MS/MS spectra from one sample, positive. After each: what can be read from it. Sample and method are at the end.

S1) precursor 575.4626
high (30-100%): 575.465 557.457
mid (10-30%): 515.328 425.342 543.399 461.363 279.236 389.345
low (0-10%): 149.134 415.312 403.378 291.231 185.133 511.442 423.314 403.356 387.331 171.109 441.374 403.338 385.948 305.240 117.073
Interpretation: Ion formula probably C36H63O5+. A better scan would help confirm this. RT = 2.6 min.
Assigned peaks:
  185.133 C14H17+
  291.231 C19H31O2+
  389.345 C26H45O2+
  403.356 C27H47O2+
  403.378 C24H51O4+
  423.314 C25H43O5+
  461.363 C29H49O4+
  557.457 C36H61O4+ (loss of H2O)
  575.465 C36H63O5+ (precursor)

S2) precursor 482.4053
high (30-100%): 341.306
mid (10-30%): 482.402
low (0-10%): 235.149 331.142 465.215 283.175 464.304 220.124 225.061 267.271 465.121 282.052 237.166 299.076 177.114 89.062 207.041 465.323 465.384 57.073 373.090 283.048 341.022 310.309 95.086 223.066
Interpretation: Ion formula probably C25H56NO7+. A better scan would help confirm this. Much of the strong signal is not assigned to this ion. RT = 2.3 min

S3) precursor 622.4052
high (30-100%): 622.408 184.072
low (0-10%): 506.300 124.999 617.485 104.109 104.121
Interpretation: Likely formula C31H60NO9P ([M+H]+, ion C31H61NO9P+). RT = 2.5 min.
Assigned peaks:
  124.999 C2H6O4P+
  184.072 C5H15NO4P+
  622.408 C31H61NO9P+ (precursor)

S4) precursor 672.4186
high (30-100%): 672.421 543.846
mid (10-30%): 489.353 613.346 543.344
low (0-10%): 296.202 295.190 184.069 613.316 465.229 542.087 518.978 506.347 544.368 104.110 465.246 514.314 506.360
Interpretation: Ion formula probably C33H64NNaO9P+. Class: Glycerophospholipids. RT = 2.3 min.
Assigned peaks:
  296.202 C20H26NO+
  506.347 C27H49NNaO6+
  613.346 C30H55NaO9P+ (loss of C3H9N)
  672.421 C33H64NNaO9P+ (precursor)

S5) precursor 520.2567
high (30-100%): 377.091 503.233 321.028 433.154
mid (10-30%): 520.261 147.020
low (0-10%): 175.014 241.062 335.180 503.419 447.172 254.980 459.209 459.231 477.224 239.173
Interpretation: Precursor loses NH3 to 503.233. Candidate ion formulas, none certain: C33H34N3O3+ (89% of fragment height). Under C33H34N3O3+: main product ions: 503.233 C33H31N2O3+, 433.154 C28H21N2O3+, 377.091 C24H13N2O3+. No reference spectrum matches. RT = 2.6 min

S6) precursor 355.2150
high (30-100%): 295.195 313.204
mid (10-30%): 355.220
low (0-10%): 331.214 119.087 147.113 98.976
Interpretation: Precursor loses C2H4O2 to 295.195. Candidate ion formulas, none certain: C17H31N4O2S+ (90% of fragment height). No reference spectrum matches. RT = 2.3 min

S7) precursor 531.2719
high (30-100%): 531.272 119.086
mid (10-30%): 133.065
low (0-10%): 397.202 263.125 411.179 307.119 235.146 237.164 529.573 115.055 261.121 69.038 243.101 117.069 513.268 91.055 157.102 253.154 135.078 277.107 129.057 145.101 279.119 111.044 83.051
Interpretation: Ion formula probably C33H39O6+. This ion alone may not settle the call. RT = 2.6 min.
Assigned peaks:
  119.086 C9H11+
  133.065 C9H9O+
  307.119 C16H19O6+
  397.202 C24H29O5+
  411.179 C24H27O6+
  531.272 C33H39O6+ (precursor)

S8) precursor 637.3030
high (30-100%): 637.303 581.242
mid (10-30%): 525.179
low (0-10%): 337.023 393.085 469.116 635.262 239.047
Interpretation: Ion formula probably C33H51O8P2+. This ion alone may not settle the call. RT = 2.6 min.
Assigned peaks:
  393.085 C15H23O8P2+
  469.116 C21H27O8P2+
  525.179 C25H35O8P2+
  581.242 C29H43O8P2+ (loss of C4H8)
  637.303 C33H51O8P2+ (precursor)

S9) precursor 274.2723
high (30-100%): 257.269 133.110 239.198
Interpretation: Ion formula probably C16H36NO2+. RT = 2.3 min

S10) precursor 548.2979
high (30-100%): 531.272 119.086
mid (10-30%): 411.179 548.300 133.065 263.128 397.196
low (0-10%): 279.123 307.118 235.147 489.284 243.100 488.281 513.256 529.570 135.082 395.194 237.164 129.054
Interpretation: Likely formula C33H38O6 ([M+NH4]+, ion C33H42NO6+). RT = 2.3 min.
Assigned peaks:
  119.086 C9H11+
  133.065 C9H9O+
  263.128 C15H19O4+
  279.123 C15H19O5+
  307.118 C16H19O6+
  411.179 C24H27O6+
  531.272 C33H39O6+ (loss of NH3)
  548.300 C33H42NO6+ (precursor)

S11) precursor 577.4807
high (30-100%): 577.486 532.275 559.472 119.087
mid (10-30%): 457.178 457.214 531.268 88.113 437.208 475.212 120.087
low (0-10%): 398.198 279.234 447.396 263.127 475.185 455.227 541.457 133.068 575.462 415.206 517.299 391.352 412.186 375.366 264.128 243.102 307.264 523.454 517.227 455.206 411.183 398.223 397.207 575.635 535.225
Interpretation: Ion formula probably C36H65O5+. A better scan would help confirm this. RT = 2.2 min

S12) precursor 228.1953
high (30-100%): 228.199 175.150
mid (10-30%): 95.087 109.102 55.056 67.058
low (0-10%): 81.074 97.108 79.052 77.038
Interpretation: By mass alone: 109.102 C8H13+, 95.087 C7H11+. No formula scored well. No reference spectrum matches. RT = 2.3 min

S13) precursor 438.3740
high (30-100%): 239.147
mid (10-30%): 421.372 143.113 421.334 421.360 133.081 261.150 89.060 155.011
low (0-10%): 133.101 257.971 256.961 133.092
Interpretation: Composition C23H52NO6+; not identified further. A better scan would help confirm this. RT = 2.4 min

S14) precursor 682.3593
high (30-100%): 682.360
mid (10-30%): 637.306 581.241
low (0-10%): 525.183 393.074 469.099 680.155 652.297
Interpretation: Precursor loses C2H7N to 637.306. Candidate ion formulas, none certain: C31H56NO15+ (82% of fragment height). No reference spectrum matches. RT = 2.7 min

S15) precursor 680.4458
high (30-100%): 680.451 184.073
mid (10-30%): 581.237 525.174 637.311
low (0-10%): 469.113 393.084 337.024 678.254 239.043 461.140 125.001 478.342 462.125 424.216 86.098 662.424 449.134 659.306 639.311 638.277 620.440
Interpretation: Ion formula probably C34H67NO10P+. RT = 2.6 min

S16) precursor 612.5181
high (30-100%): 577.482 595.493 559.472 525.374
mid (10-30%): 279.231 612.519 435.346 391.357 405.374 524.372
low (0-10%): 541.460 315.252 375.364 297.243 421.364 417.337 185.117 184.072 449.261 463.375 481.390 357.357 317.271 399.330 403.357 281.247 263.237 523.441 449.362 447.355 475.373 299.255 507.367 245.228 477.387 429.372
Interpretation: Likely formula C36H66O6 ([M+NH4]+, ion C36H70NO6+). RT = 2.4 min.
Assigned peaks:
  279.231 C18H31O2+
  297.243 C18H33O3+
  315.252 C18H35O4+
  375.364 C26H47O+
  391.357 C26H47O2+
  405.374 C27H49O2+
  541.460 C36H61O3+ (loss of H9NO3)
  559.472 C36H63O4+ (loss of 2 H2O + NH3)
  577.482 C36H65O5+ (loss of H2O + NH3)
  595.493 C36H67O6+ (loss of NH3)
  612.519 C36H70NO6+ (precursor)

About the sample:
Source: Homo sapiens
Study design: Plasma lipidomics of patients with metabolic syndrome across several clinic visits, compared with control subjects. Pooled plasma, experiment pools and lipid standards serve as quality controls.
This injection: time: visit 3; clinical group: metabolic syndrome; material: plasma
Title: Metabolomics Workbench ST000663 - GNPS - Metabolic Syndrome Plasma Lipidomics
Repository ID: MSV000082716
